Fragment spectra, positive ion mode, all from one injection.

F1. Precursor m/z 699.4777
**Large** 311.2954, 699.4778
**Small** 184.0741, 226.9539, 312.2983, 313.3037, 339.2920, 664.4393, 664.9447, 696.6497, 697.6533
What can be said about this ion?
Tentative composition C37H68N2O8P+. RT 534 s.
Peak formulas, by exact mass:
184.0741 C5H15NO4P+
311.2954 C20H39O2+
699.4778 C37H68N2O8P+ precursor

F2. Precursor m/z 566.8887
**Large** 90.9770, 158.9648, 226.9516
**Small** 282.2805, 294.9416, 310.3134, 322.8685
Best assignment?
Likely inorganic or metal-containing ion. RT 570 s.

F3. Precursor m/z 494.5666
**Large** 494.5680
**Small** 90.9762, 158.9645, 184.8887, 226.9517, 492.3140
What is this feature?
Likely inorganic or metal-containing ion. A better scan would help confirm this. RT 589 s.

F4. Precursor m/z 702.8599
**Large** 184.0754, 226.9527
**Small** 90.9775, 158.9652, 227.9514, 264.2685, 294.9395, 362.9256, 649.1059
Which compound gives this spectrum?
Probably not a sample metabolite as such: salt cluster ion, C7H14O21P2Na9+. A better scan would help confirm this. RT 598 s.

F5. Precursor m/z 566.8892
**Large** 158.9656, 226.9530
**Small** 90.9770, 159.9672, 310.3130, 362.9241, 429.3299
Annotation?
Likely inorganic or metal-containing ion. RT 600 s.

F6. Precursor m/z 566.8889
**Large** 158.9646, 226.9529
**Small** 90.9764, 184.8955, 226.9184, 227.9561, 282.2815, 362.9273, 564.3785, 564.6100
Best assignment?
Likely inorganic or metal-containing ion. RT 602 s.

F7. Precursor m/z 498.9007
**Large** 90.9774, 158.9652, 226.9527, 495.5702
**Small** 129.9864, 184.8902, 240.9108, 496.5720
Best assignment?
Probably not a sample metabolite as such: salt cluster ion, C7H3O10F6Na6+. RT 605 s.

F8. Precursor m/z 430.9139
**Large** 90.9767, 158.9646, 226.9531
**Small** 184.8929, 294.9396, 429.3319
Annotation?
Likely inorganic or metal-containing ion. RT 611 s.

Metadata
Source: Mus musculus
Mass spectrometer: impact
Preparation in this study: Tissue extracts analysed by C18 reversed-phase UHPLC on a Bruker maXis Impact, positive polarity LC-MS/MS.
Material: cervix
Treatment: GBS colonization
Method: C18 RP-UHPLC positive maXis Impact
MassIVE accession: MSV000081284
